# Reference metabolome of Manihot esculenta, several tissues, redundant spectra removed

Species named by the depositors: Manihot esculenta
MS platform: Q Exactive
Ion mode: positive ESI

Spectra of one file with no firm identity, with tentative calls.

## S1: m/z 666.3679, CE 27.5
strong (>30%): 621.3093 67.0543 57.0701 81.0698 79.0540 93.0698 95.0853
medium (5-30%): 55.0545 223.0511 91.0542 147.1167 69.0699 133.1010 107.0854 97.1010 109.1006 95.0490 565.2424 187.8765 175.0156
Mass differences fit C2H7N to 621.3093. By mass alone: 147.1167 C11H15+, 133.1010 C10H13+, 109.1006 C8H13+, 107.0854 C8H11+, 97.1010 C7H13+, 95.0853 C7H11+, 95.0490 C6H7O+, 93.0698 C7H9+, 91.0542 C7H7+, 81.0698 C6H9+, 79.0540 C6H7+, 69.0699 C5H9+, 67.0543 C5H7+, 57.0701 C4H9+, 55.0545 C4H7+. Possible markers: 91.0542 (benzyl or tropylium).

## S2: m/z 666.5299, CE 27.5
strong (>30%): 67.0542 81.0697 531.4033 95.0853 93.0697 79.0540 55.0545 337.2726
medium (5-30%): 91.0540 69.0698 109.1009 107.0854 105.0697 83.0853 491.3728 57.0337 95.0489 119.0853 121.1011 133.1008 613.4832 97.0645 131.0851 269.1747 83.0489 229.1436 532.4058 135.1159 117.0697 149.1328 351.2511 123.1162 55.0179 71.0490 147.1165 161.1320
Candidate ion formulas, none certain: C39H72NO7+, score 0.89. Under C39H72NO7+: peaks explained: 613.4832 C39H65O5+, 491.3728 C30H51O5+, 351.2511 C21H35O4+, 337.2726 C21H37O3+, 269.1747 C15H25O4+, 229.1436 C12H21O4+, 161.1320 C12H17+, 149.1328 C11H17+, 147.1165 C11H15+, 135.1159 C10H15+, 133.1008 C10H13+, 131.0851 C10H11+, 123.1162 C9H15+, 121.1011 C9H13+, 119.0853 C9H11+, 117.0697 C9H9+, 109.1009 C8H13+, 107.0854 C8H11+, 105.0697 C8H9+, 97.0645 C6H9O+, 95.0853 C7H11+, 95.0489 C6H7O+, 93.0697 C7H9+, 91.0540 C7H7+, 83.0853 C6H11+, 83.0489 C5H7O+, 81.0697 C6H9+, 79.0540 C6H7+, 71.0490 C4H7O+, 69.0698 C5H9+, 67.0542 C5H7+, 57.0337 C3H5O+, 55.0545 C4H7+, 55.0179 C3H3O+.

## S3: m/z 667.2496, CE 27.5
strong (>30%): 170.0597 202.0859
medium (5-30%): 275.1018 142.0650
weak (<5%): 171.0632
Candidate ion formulas, none certain: C34H39N2O12+, score 0.14. By mass alone: 142.0650 C10H8N+.
